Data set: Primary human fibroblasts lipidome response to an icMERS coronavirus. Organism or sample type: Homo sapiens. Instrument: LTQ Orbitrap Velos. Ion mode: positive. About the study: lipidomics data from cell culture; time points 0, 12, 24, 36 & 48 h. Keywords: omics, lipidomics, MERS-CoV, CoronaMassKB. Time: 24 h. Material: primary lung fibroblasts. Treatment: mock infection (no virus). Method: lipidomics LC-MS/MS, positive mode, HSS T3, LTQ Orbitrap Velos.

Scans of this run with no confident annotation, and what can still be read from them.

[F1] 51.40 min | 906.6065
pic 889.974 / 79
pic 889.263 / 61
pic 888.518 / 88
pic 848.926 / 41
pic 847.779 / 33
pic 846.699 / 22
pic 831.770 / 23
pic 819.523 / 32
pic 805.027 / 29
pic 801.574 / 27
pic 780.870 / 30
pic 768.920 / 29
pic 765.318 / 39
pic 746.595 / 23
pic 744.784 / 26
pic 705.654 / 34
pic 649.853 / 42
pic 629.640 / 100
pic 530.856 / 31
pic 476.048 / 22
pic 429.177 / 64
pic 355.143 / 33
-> Ion formula probably C47H89NO13P+. Some main peaks are unassigned, so the spectrum may be mixed.

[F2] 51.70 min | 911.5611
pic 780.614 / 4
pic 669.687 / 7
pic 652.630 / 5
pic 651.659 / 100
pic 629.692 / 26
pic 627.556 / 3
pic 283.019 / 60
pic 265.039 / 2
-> Ion formula C47H85NaO13P+; adduct and structure open. A better scan would help confirm this. Some main peaks are unassigned, so the spectrum may be mixed.

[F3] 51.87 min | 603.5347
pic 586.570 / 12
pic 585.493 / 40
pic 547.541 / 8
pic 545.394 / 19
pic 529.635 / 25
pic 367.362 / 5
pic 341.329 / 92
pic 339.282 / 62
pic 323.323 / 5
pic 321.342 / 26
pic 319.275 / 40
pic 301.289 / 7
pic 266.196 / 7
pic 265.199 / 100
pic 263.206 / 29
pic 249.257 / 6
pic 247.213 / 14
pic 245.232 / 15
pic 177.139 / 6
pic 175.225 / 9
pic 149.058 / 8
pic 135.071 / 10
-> Ion formula probably C39H71O4+. Some main peaks are unassigned, so the spectrum may be mixed.

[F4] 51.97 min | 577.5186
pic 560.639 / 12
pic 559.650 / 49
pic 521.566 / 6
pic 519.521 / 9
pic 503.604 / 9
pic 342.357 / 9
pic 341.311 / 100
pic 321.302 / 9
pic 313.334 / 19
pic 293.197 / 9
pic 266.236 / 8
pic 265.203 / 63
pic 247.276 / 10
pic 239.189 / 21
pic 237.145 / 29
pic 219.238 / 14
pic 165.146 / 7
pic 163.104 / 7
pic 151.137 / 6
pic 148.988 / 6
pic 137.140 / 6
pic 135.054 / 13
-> Ion formula C37H69O4+; adduct and structure open. A better scan would help confirm this. Some main peaks are unassigned, so the spectrum may be mixed.

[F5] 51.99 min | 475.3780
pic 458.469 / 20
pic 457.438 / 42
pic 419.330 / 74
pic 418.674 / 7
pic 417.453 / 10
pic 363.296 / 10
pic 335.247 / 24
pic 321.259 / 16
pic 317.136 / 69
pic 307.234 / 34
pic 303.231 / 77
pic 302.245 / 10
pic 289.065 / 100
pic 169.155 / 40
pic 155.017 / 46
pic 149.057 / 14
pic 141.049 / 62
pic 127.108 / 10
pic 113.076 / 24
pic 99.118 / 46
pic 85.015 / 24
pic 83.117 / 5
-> Ion formula probably C30H51O4+. Some main peaks are unassigned, so the spectrum may be mixed.

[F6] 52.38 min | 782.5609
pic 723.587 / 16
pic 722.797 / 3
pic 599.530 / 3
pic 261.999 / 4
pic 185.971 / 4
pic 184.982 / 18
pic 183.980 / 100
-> Ion formula probably C44H79NO8P+. The selected precursor is its M+2 isotope peak.

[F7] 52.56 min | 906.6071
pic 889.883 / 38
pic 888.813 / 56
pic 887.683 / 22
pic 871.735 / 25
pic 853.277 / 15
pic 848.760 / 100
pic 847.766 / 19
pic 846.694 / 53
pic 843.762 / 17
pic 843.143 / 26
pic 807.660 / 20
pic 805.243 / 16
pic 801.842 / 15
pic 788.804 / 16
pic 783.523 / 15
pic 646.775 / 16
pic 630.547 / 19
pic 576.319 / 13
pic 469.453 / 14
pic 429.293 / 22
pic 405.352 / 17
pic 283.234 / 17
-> Ion formula probably C47H89NO13P+. Some main peaks are unassigned, so the spectrum may be mixed.

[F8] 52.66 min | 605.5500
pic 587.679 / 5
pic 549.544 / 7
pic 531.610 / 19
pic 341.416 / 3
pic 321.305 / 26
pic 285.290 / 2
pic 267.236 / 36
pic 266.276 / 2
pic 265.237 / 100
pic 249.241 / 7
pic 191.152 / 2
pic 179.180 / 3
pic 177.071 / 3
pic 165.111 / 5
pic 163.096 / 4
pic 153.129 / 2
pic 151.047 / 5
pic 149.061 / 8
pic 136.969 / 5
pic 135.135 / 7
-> Ion formula C39H73O4+; adduct and structure open. A better scan would help confirm this.

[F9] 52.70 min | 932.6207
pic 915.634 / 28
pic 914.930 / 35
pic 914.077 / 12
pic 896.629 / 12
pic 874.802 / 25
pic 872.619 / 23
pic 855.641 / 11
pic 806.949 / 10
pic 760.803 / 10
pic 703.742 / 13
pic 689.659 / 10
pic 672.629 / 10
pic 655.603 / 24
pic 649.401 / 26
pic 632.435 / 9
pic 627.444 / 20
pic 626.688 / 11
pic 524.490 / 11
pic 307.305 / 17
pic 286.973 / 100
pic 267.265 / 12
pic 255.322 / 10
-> Tentatively the lipid PI 40:4 (C49H87O13P, [M+NH4]+).

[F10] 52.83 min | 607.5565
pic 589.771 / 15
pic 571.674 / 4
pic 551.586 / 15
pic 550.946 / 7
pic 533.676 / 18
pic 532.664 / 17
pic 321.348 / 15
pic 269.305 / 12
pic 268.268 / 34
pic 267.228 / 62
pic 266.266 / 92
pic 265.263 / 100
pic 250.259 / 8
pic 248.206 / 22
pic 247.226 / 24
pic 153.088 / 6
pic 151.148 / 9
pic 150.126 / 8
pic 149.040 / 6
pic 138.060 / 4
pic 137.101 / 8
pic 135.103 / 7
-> Ion formula probably C39H73O4+. The selected precursor is its M+2 isotope peak.

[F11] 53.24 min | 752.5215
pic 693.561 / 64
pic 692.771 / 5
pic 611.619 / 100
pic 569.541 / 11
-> Ion formula probably C42H75NO8P+. Some main peaks are unassigned, so the spectrum may be mixed.

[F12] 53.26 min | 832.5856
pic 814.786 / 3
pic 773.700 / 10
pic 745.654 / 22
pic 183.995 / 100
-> Probably PC 40:7, C48H82NO8P, as [M+H]+.

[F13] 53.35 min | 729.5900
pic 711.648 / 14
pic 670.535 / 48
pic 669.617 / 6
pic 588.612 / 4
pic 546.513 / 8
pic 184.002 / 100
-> Ion formula probably C41H82N2O6P+. A better scan would help confirm this.

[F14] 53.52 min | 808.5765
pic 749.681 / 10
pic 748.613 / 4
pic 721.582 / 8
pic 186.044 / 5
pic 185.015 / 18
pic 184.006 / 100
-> Ion formula probably C46H81NO8P+. The selected precursor is its M+2 isotope peak.

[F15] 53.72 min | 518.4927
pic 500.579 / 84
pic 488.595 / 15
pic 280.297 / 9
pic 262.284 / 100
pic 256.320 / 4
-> Ion formula C34H64NO2+; adduct and structure open. A better scan would help confirm this. Some main peaks are unassigned, so the spectrum may be mixed.
